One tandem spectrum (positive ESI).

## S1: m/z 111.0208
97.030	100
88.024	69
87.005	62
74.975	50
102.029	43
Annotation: Tentative composition C2H8O3P+. A better scan would help confirm this. Much of the strong signal is not assigned to this ion. Observed at 443 s.

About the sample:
Sample origin: Homo sapiens
Acquired on: maXis
Run details: material: skin swab, Armpit; treatment: personal products resumed; time: week 9; method: C18 positive ESI, maXis Q-TOF; clinical group: healthy
Title: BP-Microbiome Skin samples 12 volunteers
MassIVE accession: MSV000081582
